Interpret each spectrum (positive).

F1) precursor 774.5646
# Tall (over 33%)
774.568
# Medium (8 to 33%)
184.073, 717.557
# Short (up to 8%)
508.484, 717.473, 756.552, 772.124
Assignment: Tentatively the lipid PC 34:2;O (C42H80NO9P, [M+H]+). This scan alone may not settle the call. Elutes at 303 s.
Annotated peaks: 774.568 = precursor | 184.073 = C5H15NO4P+

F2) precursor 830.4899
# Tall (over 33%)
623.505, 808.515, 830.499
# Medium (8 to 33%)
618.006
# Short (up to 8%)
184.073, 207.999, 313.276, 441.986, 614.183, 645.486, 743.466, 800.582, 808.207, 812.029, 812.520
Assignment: Probably PS 38:6, C44H74NO10P, as [M+Na]+. This ion alone may not settle the call. Elutes at 312 s.
Annotated peaks: 830.499 = precursor | 207.999 = C3H8NNaO6P+

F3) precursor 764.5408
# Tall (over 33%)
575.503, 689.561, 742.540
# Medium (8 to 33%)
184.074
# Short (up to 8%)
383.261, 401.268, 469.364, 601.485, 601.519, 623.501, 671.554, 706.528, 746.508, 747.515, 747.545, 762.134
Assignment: Best ion formula, uncertain: C40H79NO10P+. This scan alone may not settle the call. Elutes at 328 s.

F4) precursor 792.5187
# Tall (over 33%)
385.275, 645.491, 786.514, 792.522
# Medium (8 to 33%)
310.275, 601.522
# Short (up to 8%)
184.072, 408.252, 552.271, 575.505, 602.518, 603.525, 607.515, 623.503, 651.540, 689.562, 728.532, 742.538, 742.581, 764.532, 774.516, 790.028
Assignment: Best ion formula, uncertain: C44H75NO9P+. Likely class: Glycerophospholipids. This scan alone may not settle the call. Elutes at 328 s.
Annotated peaks: 792.522 = precursor | 601.522 = C39H69O4+ | 575.505 = C37H67O4+ | 385.275 = C25H37O3+ | 310.275 = C19H36NO2+

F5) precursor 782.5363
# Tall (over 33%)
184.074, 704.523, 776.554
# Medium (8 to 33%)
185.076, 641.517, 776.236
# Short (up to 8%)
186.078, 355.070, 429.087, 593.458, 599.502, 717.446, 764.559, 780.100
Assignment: Best ion formula, uncertain: C43H77NO9P+. Elutes at 326 s.

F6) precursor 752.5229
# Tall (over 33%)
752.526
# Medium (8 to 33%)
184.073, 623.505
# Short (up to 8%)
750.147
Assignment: Probably PC 34:5, C42H74NO8P, as [M+H]+. Elutes at 309 s.
Annotated peaks: 752.526 = precursor | 184.073 = C5H15NO4P+

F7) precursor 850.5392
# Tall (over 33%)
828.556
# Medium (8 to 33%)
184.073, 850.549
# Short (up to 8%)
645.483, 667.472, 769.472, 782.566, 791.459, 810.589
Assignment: Best ion formula, uncertain: C48H78NNaO8P+. This ion alone may not settle the call. Much of the strong signal is not assigned to this ion. Elutes at 327 s.

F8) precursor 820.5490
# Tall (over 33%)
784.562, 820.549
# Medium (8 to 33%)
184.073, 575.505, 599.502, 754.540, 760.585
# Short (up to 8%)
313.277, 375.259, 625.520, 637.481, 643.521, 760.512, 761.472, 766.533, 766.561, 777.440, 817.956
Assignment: Best ion formula, uncertain: C46H79NO9P+. Elutes at 321 s.

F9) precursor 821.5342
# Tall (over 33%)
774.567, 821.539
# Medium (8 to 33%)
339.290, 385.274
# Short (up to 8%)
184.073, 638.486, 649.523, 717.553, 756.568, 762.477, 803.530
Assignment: Best ion formula, uncertain: C46H78O10P+. Elutes at 304 s.

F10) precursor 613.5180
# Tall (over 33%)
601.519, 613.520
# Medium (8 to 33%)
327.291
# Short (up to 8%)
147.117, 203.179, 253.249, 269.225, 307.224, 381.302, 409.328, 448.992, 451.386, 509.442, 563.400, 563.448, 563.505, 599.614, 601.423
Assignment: Ranked ion formulas (unconfirmed): C40H69O4+ 0.49. Elutes at 333 s.

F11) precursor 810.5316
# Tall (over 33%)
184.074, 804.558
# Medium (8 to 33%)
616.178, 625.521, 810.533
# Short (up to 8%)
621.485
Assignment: Best ion formula, uncertain: C44H77NO10P+. Much of the strong signal is not assigned to this ion. Elutes at 329 s.

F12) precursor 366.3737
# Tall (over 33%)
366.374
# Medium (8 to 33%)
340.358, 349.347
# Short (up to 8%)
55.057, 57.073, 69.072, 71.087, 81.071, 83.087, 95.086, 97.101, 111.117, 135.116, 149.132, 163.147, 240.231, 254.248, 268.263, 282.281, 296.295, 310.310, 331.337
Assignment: Tentatively the lipid FA 24:1 amide (C24H47NO, [M+H]+). Elutes at 323 s.
Annotated peaks: 366.374 = precursor | 349.347 = C24H45O+ (loss of NH3) | 340.358 = C22H46NO+ (loss of C2H2) | 331.337 = C24H43+ (loss of H2O + NH3) | 310.310 = C20H40NO+ (loss of C4H8) | 296.295 = C19H38NO+ (loss of C5H10) | 282.281 = C18H36NO+ (loss of C6H12) | 268.263 = C17H34NO+ (loss of C7H14) | 254.248 = C16H32NO+ | 163.147 = C12H19+ | 149.132 = C11H17+ | 135.116 = C10H15+ | 111.117 = C8H15+ | 97.101 = C7H13+ | 95.086 = C7H11+ | 81.071 = C6H9+

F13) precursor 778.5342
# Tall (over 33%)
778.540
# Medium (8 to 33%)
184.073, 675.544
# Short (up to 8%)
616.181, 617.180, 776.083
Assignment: Best ion formula, uncertain: C44H77NO8P+. This scan alone may not settle the call. Elutes at 306 s.
Annotated peaks: 778.540 = precursor | 184.073 = C5H15NO4P+

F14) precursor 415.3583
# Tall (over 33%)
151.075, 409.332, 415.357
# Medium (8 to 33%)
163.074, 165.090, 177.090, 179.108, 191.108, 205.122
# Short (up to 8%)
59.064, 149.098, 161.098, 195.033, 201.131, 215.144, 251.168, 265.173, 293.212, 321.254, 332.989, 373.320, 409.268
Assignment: Best ion formula, uncertain: C28H47O2+. This scan alone may not settle the call. Elutes at 297 s.
Annotated peaks: 415.357 = precursor | 215.144 = C15H19O+ | 205.122 = C13H17O2+ | 191.108 = C12H15O2+ | 179.108 = C11H15O2+ | 177.090 = C11H13O2+ | 151.075 = C9H11O2+
Structure candidates for C28H46O2 [M+H]+, most likely first: CC(C)=CCCC(C)CCCC(C)CCC1(C)CCc2c(C)c(O)c(C)c(C)c2O1, p=7% | CC(=CCCC(C)CCCC1(C)CCc2cc(O)c(C)c(C)c2O1)CCCC(C)C, p=7% | CC(C)=CCCC(C)CCCC(C)CCCC1(C)CCc2cc(O)c(C)c(C)c2O1, p=7% | CC(=CCCC(C)CCCC1(C)CCc2c(C)c(O)cc(C)c2O1)CCCC(C)C, p=6% | CC(C)=CCCC(C)CCCC(C)CCCC1(C)CCc2c(C)c(O)cc(C)c2O1, p=6% | other, p=67%

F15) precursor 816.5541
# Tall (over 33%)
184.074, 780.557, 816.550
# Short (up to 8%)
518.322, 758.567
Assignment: Best ion formula, uncertain: C47H79NO8P+. Elutes at 332 s.

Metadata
Source: Rattus norvegicus
Preparation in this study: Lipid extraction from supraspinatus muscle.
Run details: setting: left shoulder; health: rotator cuff tear; material: supraspinatus muscle; time: 30 days after surgery
Title: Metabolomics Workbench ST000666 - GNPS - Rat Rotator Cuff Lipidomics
